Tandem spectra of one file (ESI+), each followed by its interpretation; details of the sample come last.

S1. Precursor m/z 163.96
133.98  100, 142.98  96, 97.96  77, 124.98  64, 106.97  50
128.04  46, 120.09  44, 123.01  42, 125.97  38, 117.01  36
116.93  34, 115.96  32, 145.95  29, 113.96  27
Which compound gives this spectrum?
Reads as inorganic or metal-containing ion. (p = 0.65). RT = 241 s

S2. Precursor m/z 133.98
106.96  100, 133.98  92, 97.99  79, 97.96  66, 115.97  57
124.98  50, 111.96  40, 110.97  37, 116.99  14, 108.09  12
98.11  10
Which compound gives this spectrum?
Reads as inorganic or metal-containing ion. (p = 0.65). RT = 314 s

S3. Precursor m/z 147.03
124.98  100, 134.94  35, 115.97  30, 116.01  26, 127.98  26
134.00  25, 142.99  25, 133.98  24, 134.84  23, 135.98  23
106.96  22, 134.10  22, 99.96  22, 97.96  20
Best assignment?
Reads as inorganic or metal-containing ion. (p = 0.65). RT = 338 s

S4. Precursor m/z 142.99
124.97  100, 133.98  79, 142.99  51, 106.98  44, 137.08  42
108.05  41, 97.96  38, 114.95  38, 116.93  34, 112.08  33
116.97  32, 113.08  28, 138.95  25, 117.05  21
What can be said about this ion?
Reads as inorganic or metal-containing ion. (p = 0.65). RT = 463 s

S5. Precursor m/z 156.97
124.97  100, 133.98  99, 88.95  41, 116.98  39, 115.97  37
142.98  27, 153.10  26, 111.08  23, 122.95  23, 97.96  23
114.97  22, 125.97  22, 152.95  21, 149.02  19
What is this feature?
Reads as inorganic or metal-containing ion. (p = 0.65). RT = 506 s

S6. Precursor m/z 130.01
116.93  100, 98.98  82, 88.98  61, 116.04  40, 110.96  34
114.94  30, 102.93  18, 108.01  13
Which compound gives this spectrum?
Reads as inorganic or metal-containing ion. (p = 0.65). RT = 516 s

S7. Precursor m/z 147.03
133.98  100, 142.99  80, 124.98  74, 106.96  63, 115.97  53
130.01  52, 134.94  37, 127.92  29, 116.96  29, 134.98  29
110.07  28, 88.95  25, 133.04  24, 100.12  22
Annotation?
Reads as inorganic or metal-containing ion. (p = 0.65). RT = 526 s

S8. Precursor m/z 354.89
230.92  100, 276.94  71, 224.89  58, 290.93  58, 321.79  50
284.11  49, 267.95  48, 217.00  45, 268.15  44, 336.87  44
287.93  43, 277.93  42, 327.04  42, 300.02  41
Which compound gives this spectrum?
Reads as inorganic or metal-containing ion. (p = 0.65). RT = 557 s

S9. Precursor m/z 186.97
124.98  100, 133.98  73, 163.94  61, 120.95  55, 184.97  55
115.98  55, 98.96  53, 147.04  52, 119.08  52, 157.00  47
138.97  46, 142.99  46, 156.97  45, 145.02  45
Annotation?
Reads as inorganic or metal-containing ion. (p = 0.65). RT = 578 s

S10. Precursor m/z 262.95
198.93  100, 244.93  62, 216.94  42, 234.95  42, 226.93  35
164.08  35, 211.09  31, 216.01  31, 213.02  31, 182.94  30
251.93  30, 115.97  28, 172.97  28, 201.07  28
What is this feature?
Reads as inorganic or metal-containing ion. (p = 0.65). RT = 681 s

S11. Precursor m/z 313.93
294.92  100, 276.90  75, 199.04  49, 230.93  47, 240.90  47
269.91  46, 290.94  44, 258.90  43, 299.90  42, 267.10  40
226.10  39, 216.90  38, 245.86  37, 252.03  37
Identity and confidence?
Reads as inorganic or metal-containing ion. (p = 0.65). RT = 691 s

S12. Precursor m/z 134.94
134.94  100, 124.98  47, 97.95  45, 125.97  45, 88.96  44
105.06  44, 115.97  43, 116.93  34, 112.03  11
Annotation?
Reads as inorganic or metal-containing ion. (p = 0.65). RT = 704 s

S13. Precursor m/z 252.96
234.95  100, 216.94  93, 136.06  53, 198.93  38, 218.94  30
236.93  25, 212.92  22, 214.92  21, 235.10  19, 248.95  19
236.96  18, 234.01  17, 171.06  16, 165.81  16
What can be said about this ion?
Reads as inorganic or metal-containing ion. (p = 0.65). RT = 713 s

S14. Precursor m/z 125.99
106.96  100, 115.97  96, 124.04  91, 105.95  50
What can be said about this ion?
Reads as inorganic or metal-containing ion. (p = 0.65). RT = 726 s

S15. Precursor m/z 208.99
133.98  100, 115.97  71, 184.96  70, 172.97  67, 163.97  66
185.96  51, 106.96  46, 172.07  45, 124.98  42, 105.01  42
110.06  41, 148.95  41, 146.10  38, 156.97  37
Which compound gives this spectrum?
Reads as inorganic or metal-containing ion. (p = 0.65). RT = 733 s

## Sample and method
Sample origin: Mus musculus
MS platform: maXis
Material: feces
Project: Autism MIA mouse model 20140808
Tags: proteomics
